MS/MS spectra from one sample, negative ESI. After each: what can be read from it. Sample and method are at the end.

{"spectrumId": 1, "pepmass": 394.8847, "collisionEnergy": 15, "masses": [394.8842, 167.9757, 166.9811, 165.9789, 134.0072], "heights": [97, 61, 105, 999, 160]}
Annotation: Reads as inorganic or metal-containing ion. Confidence 0.80. Observed at 10.7 min.

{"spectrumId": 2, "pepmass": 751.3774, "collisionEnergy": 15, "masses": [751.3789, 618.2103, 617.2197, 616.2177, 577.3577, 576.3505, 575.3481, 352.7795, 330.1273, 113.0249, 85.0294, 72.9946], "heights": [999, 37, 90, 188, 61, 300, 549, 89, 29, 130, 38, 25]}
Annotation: Neutral losses: C6H8O6 to 575.3481. Ranked ion formulas (unconfirmed): C41H55N2O11- (58% of fragment height). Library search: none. Observed at 10.8 min.

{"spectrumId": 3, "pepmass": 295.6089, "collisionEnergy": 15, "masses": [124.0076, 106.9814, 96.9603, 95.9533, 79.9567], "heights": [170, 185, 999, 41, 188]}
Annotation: Reads as multiply charged ion. This ion alone may not settle the call. Confidence 0.90. Observed at 10.8 min.

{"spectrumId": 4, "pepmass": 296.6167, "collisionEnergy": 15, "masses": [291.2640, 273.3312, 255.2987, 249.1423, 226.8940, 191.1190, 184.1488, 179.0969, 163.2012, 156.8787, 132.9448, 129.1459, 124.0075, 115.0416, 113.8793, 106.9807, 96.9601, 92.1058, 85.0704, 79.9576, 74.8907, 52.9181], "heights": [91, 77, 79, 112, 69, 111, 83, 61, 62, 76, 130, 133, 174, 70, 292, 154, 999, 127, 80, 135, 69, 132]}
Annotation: Reads as multiply charged ion. This ion alone may not settle the call. Confidence 0.90. Observed at 10.8 min.

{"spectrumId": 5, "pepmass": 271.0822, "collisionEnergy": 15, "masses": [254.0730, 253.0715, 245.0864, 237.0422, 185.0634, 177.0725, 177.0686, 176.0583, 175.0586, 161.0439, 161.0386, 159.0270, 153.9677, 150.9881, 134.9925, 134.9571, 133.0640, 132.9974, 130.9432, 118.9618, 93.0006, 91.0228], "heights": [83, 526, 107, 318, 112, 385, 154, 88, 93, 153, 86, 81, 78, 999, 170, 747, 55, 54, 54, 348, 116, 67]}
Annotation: Neutral losses: H2O to 253.0715. Formula: undetermined. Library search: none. Observed at 10.9 min.

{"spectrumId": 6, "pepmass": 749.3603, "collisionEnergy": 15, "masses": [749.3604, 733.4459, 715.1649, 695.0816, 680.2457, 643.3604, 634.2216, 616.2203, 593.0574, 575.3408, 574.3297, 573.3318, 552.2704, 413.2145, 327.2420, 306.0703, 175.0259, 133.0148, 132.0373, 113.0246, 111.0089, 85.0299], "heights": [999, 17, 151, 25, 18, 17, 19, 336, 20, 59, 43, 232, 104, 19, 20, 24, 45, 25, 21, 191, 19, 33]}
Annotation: Neutral losses: C6H8O6 to 573.3318. Formula: undetermined. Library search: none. Observed at 11.0 min.

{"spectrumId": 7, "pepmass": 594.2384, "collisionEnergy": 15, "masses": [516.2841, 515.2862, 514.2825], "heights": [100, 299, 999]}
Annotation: Best ion formula, uncertain: C26H44NO10S2-. Likely class: Steroids and steroid derivatives. Confidence 0.66. Observed at 11.0 min.
Peaks: m/z 514.2825 C26H44NO7S- loss of SO3
Candidates for C26H45NO10S2 [M-H]-, with the chance of each: 9% 3-Sulfocholyltaurine, CC(CCC(=O)NCCS(=O)(=O)O)C1CCC2C3C(O)CC4CC(OS(=O)(=O)O)CCC4(C)C3CC(O)C12C; 5% CC(CCC(=O)NCCS(=O)(=O)O)C1CCC2C3C(OS(=O)(=O)O)C(O)C4CC(O)CCC4(C)C3CCC12C; 3% CC(CCC(=O)NCCS(=O)(=O)O)C1CCC2C3C(OS(=O)(=O)O)CC4CC(O)CCC4(C)C3CC(O)C12C; 83% something else

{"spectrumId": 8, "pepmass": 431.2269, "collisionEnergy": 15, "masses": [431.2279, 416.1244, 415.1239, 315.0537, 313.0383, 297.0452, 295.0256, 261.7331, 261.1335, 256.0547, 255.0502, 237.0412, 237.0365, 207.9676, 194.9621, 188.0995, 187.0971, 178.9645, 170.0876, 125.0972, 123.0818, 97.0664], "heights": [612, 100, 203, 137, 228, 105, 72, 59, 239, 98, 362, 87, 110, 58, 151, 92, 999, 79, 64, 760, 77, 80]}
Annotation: Best ion formula, uncertain: C21H35O9-. Observed at 11.1 min.
Peaks: m/z 97.0664 C6H9O-; m/z 123.0818 C8H11O-; m/z 125.0972 C8H13O-; m/z 187.0971 C9H15O4-; m/z 237.0412 C11H9O6-; m/z 261.1335 C12H21O6-; m/z 431.2279 C21H35O9- precursor

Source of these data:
Mass spectrometer: Waters SYNAPT G2-S
